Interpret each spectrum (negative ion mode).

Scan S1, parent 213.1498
[213.150   1.000 = C12H21O3- precursor / 197.992   0.016 / 195.139   0.238 = C12H19O2- / 184.143   0.009 / 183.139   0.299 = C11H19O2-]
-> C12H21O3-; most likely C12H22O3 as [M-H]-. No structure assigned. Confidence 1.00. CE 27.5.

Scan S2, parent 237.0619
[237.062   0.048 = C8H13O8- precursor / 129.020   0.151 = C5H5O4- / 87.009   1.000 = C3H3O3- / 78.959   0.061]
-> [M-H]- of C8H14O8; best candidate, uncertain: O=C(O)C(=O)CC(O)C(O)C(O)C(O)CO. Confidence 0.52. CE 27.5.
Structure candidates for C8H14O8 [M-H]-, most likely first: O=C(O)C(=O)CC(O)C(O)C(O)C(O)CO 52% | 3-Deoxy-manno-oct-2-ulosonic acid, O=C(O)C1(O)CC(O)C(O)C(C(O)CO)O1 26% | none of these 22%

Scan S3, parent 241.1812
[241.181   1.000 = C14H25O3- precursor / 223.170   0.078 = C14H23O2- / 206.825   0.028 / 134.895   0.061 / 127.113   0.017 / 127.077   0.475 = C7H11O2- / 113.097   0.038 = C7H13O- / 109.066   0.106 = C7H9O- / 71.014   0.031 = C3H3O2- / 59.014   0.077 = C2H3O2-]
-> A weak lead: FA 14:1;O, C14H26O3, [M-H]-. Confidence 0.51. CE 27.5.

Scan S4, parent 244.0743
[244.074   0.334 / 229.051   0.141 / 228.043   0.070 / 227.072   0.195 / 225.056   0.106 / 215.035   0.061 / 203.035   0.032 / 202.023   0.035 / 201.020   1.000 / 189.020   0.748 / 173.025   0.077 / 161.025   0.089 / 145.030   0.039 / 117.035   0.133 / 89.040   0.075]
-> Ranked ion formulas (unconfirmed): C10H15NO4P- (92% of fragment height). Under C10H15NO4P-: fragments: 228.043 C9H11NO4P-, 117.035 C8H5O-, 89.040 C7H5-. CE 27.5.

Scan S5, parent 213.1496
[213.150   1.000 = C12H21O3- precursor / 211.134   0.009 / 197.992   0.012 / 196.142   0.010 / 195.139   0.242 = C12H19O2- / 183.139   0.286 = C11H19O2-]
-> C12H21O3-; most likely C12H22O3 as [M-H]-. No structure assigned. Confidence 1.00. CE 27.5.

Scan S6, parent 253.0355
[130.999   0.183 = C4H3O5- / 121.030   0.695 = C7H5O2- / 103.004   0.415 = C3H3O4- / 87.009   0.410 = C3H3O3- / 59.014   1.000 = C2H3O2-]
-> [M-H]- of C11H10O7; best candidate, uncertain: Benzoyl meso-tartaric acid, O=C(OC(C(=O)O)C(O)C(=O)O)c1ccccc1. Likely class: Benzene and substituted derivatives. Confidence 0.67. CE 27.5.
Structure candidates for C11H10O7 [M-H]-, most likely first: Benzoyl meso-tartaric acid, O=C(OC(C(=O)O)C(O)C(=O)O)c1ccccc1 67% | 4-benzoyloxy-2,3-dihydroxy-4-oxobutanoic acid, O=C(OC(=O)C(O)C(O)C(=O)O)c1ccccc1 8% | none of these 25%

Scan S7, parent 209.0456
[209.045   0.099 = C10H9O5- precursor / 121.030   1.000 = C7H5O2- / 120.022   0.128 = C7H4O2-•]
-> [M-H]- of C10H10O5; best candidate, uncertain: 4-[(2-hydroxyethoxy)carbonyl]benzoic acid, O=C(O)c1ccc(C(=O)OCCO)cc1. Likely class: Benzene and substituted derivatives. Confidence 0.51. CE 27.5.
Structure candidates for C10H10O5 [M-H]-, most likely first: 4-[(2-hydroxyethoxy)carbonyl]benzoic acid, O=C(O)c1ccc(C(=O)OCCO)cc1 51% | none of these 49%

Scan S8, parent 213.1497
[213.150   1.000 = C12H21O3- precursor / 211.135   0.009 / 196.142   0.015 / 195.139   0.262 = C12H19O2- / 184.142   0.011 / 183.139   0.299 = C11H19O2-]
-> C12H21O3-; most likely C12H22O3 as [M-H]-. No structure assigned. Confidence 1.00. CE 27.5.

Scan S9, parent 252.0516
[252.051   0.235 = C11H10NO6- precursor / 208.062   0.061 = C10H10NO4- / 164.072   0.067 = C9H10NO2- / 137.025   0.074 = C7H5O3- / 136.041   1.000 = C7H6NO2- (piece *NC(=O)c1ccccc1O) / 132.030   0.033 / 118.030   0.168 = C7H4NO- / 115.004   0.142 = C4H3O4- (piece *C(CC(=O)O)C(=O)O) / 93.035   0.177 = C6H5O- (piece *c1ccccc1O) / 71.014   0.082 = C3H3O2-]
-> Likely N-Salicyloylaspartic acid, O=C(O)CC(NC(=O)c1ccccc1O)C(=O)O (C11H11NO6, [M-H]-). Likely class: Carboxylic acids and derivatives. Confidence 0.74. CE 27.5.
Structure candidates for C11H11NO6 [M-H]-, most likely first: N-Salicyloylaspartic acid, O=C(O)CC(NC(=O)c1ccccc1O)C(=O)O 74% | none of these 26%

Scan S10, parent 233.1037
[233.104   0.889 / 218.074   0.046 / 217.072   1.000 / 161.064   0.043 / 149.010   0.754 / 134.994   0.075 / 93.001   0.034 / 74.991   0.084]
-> Ranked ion formulas (unconfirmed): C11H21OS2- (75% of fragment height). Top candidate: [M-H]- of C11H22OS2. Under C11H21OS2-: fragments: 217.072 C10H17OS2-, 149.010 C5H9OS2-, 134.994 C4H7OS2-, 74.991 C2H3OS-. CE 27.5.

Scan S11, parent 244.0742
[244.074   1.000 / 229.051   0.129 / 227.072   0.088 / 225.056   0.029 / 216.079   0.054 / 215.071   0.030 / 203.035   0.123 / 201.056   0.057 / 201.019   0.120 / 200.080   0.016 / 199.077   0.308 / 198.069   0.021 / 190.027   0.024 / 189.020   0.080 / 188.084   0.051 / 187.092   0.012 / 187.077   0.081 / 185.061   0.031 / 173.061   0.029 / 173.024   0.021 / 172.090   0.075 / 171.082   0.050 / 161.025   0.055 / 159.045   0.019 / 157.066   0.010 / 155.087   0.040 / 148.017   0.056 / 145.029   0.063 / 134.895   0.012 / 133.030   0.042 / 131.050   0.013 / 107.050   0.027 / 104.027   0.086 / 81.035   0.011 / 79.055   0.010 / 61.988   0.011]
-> Precursor loses CO to 216.079. Ranked ion formulas (unconfirmed): C10H15NO4P- (100% of fragment height). Under C10H15NO4P-: assigned ions: 216.079 C9H15NO3P-, 148.017 C4H7NO3P-, 131.050 C9H7O-, 107.050 C7H7O-. CE 27.5.

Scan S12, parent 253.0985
[253.098   0.526 = C15H13N2O2- precursor / 226.088   1.000 = C14H12NO2- / 216.103   0.732 / 198.092   0.055 = C13H12NO-]
-> Ion formula probably C15H13N2O2-. Confidence 0.58. CE 27.5.

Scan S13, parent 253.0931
[253.093   0.228 = C9H17O8- precursor / 161.045   0.087 = C6H9O5- / 154.975   0.123 / 121.030   0.583 = C7H5O2- / 119.035   0.072 = C4H7O4- / 113.025   0.110 = C5H5O3- / 101.025   0.240 = C4H5O3- / 99.009   0.049 = C4H3O3- / 89.025   0.243 = C3H5O3- / 87.009   0.049 = C3H3O3- / 85.030   0.053 = C4H5O2- / 83.014   0.036 / 73.029   0.046 = C3H5O2- / 71.014   0.243 = C3H3O2- / 61.988   0.033 / 59.014   1.000 = C2H3O2-]
-> [M-H]- of C9H18O8; a weak lead is OCC(O)COC1OC(CO)C(O)C(O)C1O or something close to it. Likely class: Glycerolipids. Confidence 0.57. CE 27.5.
Structure candidates for C9H18O8 [M-H]-, most likely first: OCC(O)COC1OC(CO)C(O)C(O)C1O 57% | 2-(alpha-galactosyl)glycerol, OCC(CO)OC1OC(CO)C(O)C(O)C1O 14% | OCC(CO)OC1(O)COC(CO)C(O)C1O 3% | none of these 26%

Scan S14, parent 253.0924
[253.093   0.632 = C9H17O8- precursor / 179.056   0.069 = C6H11O6- / 161.046   0.216 = C6H9O5- / 143.035   0.064 = C6H7O4- / 121.030   0.033 / 119.035   0.161 = C4H7O4- / 113.025   0.269 = C5H5O3- / 101.025   0.553 = C4H5O3- / 89.025   0.555 = C3H5O3- / 87.009   0.062 = C3H3O3- / 85.030   0.131 = C4H5O2- / 83.014   0.072 = C4H3O2- / 73.030   0.085 = C3H5O2- / 71.014   0.528 = C3H3O2- / 59.014   1.000 = C2H3O2- / 55.019   0.049 = C3H3O-]
-> [M-H]- of C9H18O8; a weak lead is OCC(O)COC1OC(CO)C(O)C(O)C1O or something close to it. Likely class: Glycerolipids. Confidence 0.60. CE 27.5.
Structure candidates for C9H18O8 [M-H]-, most likely first: OCC(O)COC1OC(CO)C(O)C(O)C1O 60% | 2-(alpha-galactosyl)glycerol, OCC(CO)OC1OC(CO)C(O)C(O)C1O 14% | OCC(CO)OC1(O)COC(CO)C(O)C1O 3% | none of these 23%

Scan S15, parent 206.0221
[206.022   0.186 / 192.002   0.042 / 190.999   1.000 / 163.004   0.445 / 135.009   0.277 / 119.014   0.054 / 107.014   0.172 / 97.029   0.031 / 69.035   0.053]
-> Fragments with one fitting formula: 69.035 C4H5O-. Ranked ion formulas (unconfirmed): C6H9NO5P- (93% of fragment height). Top candidate: [M-H]- of C6H10NO5P. CE 27.5.

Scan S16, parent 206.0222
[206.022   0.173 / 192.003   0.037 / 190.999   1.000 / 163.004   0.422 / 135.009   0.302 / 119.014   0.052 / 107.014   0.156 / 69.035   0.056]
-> Fragments with one fitting formula: 69.035 C4H5O-. Ranked ion formulas (unconfirmed): C6H9NO5P- (93% of fragment height); C7H9ClNO4- (93% of fragment height). Top candidate: [M-H]- of C6H10NO5P. CE 27.5.

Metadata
Source given for the study: Clematis chinensis
MS platform: Q Exactive
Dataset: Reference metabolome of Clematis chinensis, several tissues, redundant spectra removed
